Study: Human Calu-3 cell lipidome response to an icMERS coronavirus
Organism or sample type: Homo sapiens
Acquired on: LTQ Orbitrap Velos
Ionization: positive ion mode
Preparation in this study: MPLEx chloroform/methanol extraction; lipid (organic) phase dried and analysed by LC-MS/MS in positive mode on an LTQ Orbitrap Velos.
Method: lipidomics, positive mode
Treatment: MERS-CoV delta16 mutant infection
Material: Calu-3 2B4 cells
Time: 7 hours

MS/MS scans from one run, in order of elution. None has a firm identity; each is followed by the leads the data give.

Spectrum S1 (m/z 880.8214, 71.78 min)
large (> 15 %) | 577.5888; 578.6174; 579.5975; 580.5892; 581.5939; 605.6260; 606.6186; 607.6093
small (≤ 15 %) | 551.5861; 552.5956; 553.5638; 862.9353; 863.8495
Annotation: Ion formula probably C55H108NO6+. What was isolated is the M+2 isotope of that ion.

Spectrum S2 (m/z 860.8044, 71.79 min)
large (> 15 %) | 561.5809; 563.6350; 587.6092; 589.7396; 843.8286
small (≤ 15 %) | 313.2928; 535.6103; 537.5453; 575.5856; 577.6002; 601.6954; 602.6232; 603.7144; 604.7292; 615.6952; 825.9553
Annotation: Ion formula probably C55H106NO5+. This scan alone may not settle the call.

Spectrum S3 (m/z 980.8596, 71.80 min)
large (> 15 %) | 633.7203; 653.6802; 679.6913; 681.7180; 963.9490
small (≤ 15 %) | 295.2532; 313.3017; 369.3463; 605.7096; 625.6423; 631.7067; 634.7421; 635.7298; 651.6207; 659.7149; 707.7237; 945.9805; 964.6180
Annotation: Ion formula probably C63H114NO6+. This scan alone may not settle the call.

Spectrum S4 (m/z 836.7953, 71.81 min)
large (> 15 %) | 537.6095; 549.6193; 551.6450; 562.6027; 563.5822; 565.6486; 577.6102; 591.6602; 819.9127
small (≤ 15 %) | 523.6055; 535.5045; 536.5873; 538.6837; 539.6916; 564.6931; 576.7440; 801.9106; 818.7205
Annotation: Ion formula probably C53H104NO5+. What was isolated is the M+2 isotope of that ion.

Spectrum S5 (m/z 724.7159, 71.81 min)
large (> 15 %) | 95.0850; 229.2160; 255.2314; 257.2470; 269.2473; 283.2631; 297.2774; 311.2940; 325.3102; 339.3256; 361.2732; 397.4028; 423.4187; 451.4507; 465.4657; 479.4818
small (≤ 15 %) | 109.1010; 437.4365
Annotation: Ion formula probably C46H94NO4+.

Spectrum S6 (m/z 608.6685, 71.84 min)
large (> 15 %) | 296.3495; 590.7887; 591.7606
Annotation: Likely inorganic or metal-containing ion.

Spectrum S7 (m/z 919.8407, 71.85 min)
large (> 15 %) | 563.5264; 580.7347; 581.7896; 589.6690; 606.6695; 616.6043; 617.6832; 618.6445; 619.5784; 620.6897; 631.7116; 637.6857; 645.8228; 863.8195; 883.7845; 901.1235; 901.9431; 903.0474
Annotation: Ion formula probably C57H111N2O6+. Another ion of the same compound would help confirm this.

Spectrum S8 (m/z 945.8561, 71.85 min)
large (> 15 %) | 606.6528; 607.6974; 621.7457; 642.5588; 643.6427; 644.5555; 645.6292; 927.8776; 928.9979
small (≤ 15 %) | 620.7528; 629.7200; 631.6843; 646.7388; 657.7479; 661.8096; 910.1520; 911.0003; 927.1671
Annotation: Ion formula probably C59H113N2O6+. Another ion of the same compound would help confirm this.

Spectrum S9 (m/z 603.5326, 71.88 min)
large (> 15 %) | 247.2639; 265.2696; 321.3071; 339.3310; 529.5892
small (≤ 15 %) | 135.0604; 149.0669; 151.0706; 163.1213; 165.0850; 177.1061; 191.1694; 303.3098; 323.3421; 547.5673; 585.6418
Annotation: The ion is C39H71O4+. This scan alone may not settle the call. Much of the strong signal is not assigned to this ion.

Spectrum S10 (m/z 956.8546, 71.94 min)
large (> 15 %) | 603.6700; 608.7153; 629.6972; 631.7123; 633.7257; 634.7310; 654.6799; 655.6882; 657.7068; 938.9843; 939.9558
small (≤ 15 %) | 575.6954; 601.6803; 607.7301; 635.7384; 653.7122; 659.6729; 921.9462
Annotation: Ion formula probably C61H112NO6+. What was isolated is the M+2 isotope of that ion.

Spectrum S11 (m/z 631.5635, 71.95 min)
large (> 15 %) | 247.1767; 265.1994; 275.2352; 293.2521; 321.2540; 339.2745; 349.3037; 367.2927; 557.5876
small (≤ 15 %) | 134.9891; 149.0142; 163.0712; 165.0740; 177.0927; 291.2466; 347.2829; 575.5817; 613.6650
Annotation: The ion is C41H75O4+. This scan alone may not settle the call. Much of the strong signal is not assigned to this ion.

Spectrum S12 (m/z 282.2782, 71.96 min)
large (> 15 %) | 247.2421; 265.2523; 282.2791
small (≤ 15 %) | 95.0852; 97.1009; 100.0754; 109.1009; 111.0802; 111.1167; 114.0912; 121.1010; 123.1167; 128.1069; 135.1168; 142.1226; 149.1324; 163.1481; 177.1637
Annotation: Mass differences fit NH3 to 265.2523, H2O + NH3 to 247.2421. A weak lead: FA 18:1 amide, C18H35NO, [M+H]+.

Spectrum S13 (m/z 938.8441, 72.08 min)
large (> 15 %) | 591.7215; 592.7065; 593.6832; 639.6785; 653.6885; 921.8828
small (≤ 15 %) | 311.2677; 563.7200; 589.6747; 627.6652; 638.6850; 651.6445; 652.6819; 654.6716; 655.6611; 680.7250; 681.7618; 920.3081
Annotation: Ion formula probably C61H110NO5+. What was isolated is the M+2 isotope of that ion.

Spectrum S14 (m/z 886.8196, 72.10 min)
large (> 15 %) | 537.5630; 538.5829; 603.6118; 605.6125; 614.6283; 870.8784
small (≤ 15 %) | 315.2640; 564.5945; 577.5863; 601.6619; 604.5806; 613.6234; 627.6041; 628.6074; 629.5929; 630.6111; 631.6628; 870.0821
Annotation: Ion formula probably C57H108NO5+. This scan alone may not settle the call. Much of the strong signal is not assigned to this ion.

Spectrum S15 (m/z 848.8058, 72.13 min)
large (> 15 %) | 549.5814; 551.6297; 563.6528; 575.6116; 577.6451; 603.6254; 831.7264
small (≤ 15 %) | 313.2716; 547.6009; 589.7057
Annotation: Ion formula probably C54H106NO5+.
